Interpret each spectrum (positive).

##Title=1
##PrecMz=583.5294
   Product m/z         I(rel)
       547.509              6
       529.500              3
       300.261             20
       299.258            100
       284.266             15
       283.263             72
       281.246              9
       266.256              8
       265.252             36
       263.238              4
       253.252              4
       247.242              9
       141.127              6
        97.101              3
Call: Tentatively 12-(7-hydroxyoctadecanoyloxy)octadecanoic acid, CCCCCCCCCCCC(O)CCCCCC(=O)OC(CCCCCC)CCCCCCCCCCC(=O)O or a related isomer (C36H70O5, [M+H]+). It comes off at 9.5 min.
Chance of each structure for C36H70O5 [M+H]+: 12-(12-hydroxyoctadecanoyloxy)octadecanoic acid, CCCCCCC(O)CCCCCCCCCCC(=O)OC(CCCCCC)CCCCCCCCCCC(=O)O: 0.07; 12-(7-hydroxyoctadecanoyloxy)octadecanoic acid, CCCCCCCCCCCC(O)CCCCCC(=O)OC(CCCCCC)CCCCCCCCCCC(=O)O: 0.05; 18-(18-hydroxyoctadecanoyloxy)octadecanoic acid, O=C(O)CCCCCCCCCCCCCCCCCOC(=O)CCCCCCCCCCCCCCCCCO: 0.03; something else: 0.85
Peak assignments: 141.127 = C9H17O+; 247.242 = C18H31+; 253.252 = C17H33O+; 265.252 = C18H33O+; 281.246 = C18H33O2+; 283.263 = C18H35O2+; 299.258 = C18H35O3+; 547.509 = C36H67O3+

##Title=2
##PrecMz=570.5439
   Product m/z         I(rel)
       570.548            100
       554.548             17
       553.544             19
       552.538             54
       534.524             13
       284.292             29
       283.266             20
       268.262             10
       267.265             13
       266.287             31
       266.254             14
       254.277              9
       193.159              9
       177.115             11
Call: Best ion formula, uncertain: C35H72NO4+. It comes off at 9.6 min.

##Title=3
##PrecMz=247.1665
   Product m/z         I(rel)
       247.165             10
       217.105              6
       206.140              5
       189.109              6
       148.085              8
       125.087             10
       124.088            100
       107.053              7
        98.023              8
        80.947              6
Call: Best ion formula, uncertain: C12H19N6+. A better scan would help confirm this. It comes off at 10.0 min.

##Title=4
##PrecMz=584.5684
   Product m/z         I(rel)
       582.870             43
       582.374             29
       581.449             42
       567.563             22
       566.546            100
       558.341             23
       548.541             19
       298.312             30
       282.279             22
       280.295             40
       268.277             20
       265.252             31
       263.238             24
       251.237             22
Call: No confident match or formula. It comes off at 9.9 min.

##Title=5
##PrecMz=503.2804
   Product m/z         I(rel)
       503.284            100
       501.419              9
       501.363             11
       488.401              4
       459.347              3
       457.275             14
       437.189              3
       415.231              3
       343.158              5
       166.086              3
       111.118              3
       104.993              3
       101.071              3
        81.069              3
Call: Neutral losses: CH2O2 to 457.275. Fragments with one fitting formula: 166.086 C9H12NO2+, 101.071 C4H9N2O+. It comes off at 10.1 min.

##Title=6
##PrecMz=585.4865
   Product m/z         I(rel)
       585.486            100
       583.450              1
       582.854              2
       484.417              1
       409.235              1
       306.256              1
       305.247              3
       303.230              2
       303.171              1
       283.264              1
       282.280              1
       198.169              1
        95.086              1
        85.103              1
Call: Best ion formula, uncertain: C38H65O4+. It comes off at 10.3 min.

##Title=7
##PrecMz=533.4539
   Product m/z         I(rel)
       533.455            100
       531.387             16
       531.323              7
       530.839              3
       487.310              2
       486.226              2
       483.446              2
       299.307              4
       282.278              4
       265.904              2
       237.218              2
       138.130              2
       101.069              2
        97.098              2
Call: Best ion formula, uncertain: C32H62NaO4+. Another ion of the same compound would help confirm this. It comes off at 10.2 min.

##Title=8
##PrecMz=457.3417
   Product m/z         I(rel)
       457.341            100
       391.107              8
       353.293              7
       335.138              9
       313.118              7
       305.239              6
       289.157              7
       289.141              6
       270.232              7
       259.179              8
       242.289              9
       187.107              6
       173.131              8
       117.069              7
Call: Best ion formula, uncertain: C28H45N2O3+. A better scan would help confirm this. It comes off at 10.1 min.

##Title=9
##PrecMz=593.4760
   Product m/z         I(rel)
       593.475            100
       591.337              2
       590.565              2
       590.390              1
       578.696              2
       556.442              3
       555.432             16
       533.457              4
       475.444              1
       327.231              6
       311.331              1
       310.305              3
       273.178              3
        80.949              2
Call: Best ion formula, uncertain: C36H65O6+. A better scan would help confirm this. It comes off at 10.3 min.

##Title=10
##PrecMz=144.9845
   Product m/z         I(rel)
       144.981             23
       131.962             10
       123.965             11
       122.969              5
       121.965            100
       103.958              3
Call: Reads as inorganic or metal-containing ion. A better scan would help confirm this. It comes off at 10.1 min.

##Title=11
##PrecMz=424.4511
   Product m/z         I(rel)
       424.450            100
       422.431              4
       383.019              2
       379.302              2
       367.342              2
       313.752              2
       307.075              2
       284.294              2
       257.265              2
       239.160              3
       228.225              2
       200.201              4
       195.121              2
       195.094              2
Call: Best ion formula, uncertain: C28H58NO+. It comes off at 10.0 min.

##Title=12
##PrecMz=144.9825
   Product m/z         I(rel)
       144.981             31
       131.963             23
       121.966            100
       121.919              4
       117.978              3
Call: Best ion formula, uncertain: C5H2N2NaS+. A better scan would help confirm this. Some main peaks are unassigned, so the spectrum may be mixed. It comes off at 10.2 min.

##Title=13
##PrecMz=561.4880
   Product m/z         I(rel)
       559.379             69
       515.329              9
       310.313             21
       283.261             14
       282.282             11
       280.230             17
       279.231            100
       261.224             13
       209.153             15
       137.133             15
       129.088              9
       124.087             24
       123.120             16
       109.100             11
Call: Best ion formula, uncertain: C36H65O4+. It comes off at 9.9 min.

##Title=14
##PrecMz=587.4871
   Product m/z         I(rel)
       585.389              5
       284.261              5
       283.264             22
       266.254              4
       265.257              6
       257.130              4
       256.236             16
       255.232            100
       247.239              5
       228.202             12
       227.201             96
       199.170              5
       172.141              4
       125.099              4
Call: Best ion formula, uncertain: C34H67O7+. A better scan would help confirm this. It comes off at 9.7 min.
Peak assignments: 227.201 = C14H27O2+; 255.232 = C16H31O2+; 283.264 = C18H35O2+

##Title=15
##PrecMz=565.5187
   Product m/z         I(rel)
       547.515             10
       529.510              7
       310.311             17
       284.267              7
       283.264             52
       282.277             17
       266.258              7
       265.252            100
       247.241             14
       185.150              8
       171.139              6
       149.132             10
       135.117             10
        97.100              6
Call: The ion is C36H69O4+. A better scan would help confirm this. It comes off at 9.6 min.
Peak assignments: 97.100 = C7H13+; 135.117 = C10H15+; 149.132 = C11H17+; 247.241 = C18H31+; 265.252 = C18H33O+

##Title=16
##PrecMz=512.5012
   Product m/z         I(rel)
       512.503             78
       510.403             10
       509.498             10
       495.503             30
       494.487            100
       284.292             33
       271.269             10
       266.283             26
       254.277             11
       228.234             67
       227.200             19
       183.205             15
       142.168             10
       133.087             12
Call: The ion is C32H66NO3+. A better scan would help confirm this. It comes off at 9.5 min.

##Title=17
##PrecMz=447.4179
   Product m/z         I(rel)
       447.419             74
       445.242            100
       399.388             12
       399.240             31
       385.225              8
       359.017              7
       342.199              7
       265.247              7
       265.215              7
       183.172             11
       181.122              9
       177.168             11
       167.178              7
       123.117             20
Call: Best ion formula, uncertain: C30H55O2+. Another ion of the same compound would help confirm this. Some main peaks are unassigned, so the spectrum may be mixed. It comes off at 9.7 min.

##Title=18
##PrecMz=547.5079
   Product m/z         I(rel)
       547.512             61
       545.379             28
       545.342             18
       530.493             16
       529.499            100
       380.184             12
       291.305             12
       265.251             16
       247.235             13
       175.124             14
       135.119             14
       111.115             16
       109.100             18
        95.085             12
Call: Formula candidates: C36H67O3+ 0.69. Under C36H67O3+: fragment formulas: 529.499 C36H65O2+, 291.305 C21H39+, 109.100 C8H13+, 95.085 C7H11+. It comes off at 9.6 min.

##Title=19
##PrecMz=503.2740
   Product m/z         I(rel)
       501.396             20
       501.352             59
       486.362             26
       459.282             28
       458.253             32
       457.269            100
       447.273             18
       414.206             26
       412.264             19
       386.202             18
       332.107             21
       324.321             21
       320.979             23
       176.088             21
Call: Neutral losses: CH3NO to 458.253, CH2O2 to 457.269. It comes off at 10.2 min.

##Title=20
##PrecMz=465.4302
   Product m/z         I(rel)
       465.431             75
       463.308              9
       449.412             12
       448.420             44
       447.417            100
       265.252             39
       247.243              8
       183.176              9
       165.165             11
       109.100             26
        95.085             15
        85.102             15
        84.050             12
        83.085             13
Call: The ion is C30H57O3+. It comes off at 9.7 min.

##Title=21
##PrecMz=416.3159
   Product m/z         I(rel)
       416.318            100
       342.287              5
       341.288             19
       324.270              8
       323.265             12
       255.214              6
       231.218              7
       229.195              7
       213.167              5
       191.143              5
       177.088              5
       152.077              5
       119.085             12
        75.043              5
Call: No annotation. It comes off at 9.8 min.

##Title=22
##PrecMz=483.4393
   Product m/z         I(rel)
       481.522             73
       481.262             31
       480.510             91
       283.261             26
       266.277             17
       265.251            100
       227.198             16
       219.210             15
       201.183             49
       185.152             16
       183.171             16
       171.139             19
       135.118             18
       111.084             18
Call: Best ion formula, uncertain: C30H59O4+. Some main peaks are unassigned, so the spectrum may be mixed. It comes off at 9.6 min.

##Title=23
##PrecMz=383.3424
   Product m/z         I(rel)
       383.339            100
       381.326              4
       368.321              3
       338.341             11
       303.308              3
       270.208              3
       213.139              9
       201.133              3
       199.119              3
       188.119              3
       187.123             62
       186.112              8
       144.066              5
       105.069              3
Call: Best ion formula, uncertain: C26H43N2+. It comes off at 9.8 min.
Peak assignments: 105.069 = C8H9+; 187.123 = C12H15N2+; 213.139 = C14H17N2+; 383.339 = precursor

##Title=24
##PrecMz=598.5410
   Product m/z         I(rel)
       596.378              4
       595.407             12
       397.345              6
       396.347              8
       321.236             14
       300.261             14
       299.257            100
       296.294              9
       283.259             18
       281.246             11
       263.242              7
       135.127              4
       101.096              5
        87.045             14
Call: Likely formula C36H68O5 ([M+NH4]+, ion C36H72NO5+). Class: Glycerolipids. It comes off at 9.6 min.
Peak assignments: 87.045 = C4H7O2+; 101.096 = C6H13O+; 281.246 = C18H33O2+; 296.294 = C19H38NO+; 299.257 = C18H35O3+; 396.347 = C24H46NO3+

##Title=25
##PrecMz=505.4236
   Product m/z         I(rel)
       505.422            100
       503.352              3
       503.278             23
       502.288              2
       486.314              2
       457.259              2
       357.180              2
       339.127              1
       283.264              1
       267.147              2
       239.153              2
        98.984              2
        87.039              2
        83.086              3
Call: Best ion formula, uncertain: C30H58NaO4+. Another ion of the same compound would help confirm this. It comes off at 9.7 min.

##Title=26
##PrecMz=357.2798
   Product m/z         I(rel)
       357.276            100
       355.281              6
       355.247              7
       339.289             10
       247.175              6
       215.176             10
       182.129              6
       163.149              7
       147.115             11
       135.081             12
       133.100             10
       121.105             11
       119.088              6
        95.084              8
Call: Best ion formula, uncertain: C24H37O2+. It comes off at 9.9 min.

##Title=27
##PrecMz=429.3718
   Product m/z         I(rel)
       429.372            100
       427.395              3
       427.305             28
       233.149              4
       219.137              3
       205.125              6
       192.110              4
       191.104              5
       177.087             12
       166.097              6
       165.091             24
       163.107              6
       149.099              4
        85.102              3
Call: The ion is C29H49O2+. It comes off at 9.7 min.

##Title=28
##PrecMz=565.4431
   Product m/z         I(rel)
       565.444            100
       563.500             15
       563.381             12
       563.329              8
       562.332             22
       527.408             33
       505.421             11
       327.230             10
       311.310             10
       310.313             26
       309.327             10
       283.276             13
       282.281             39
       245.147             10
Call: Best ion formula, uncertain: C32H62NaO6+. Another ion of the same compound would help confirm this. It comes off at 9.7 min.

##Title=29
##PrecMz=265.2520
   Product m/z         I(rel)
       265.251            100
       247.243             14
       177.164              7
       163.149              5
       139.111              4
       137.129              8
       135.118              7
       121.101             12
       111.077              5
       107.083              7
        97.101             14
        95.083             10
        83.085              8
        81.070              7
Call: The ion is C18H33O+. A better scan would help confirm this. It comes off at 9.7 min.

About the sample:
Source: Homo sapiens
Acquired on: maXis impact HD
Sample: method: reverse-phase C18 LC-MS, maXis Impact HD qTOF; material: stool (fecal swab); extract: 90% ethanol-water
Title: American Gut Phase 1 - Metabolomics
Tags: human, stool, fecal, metabolome
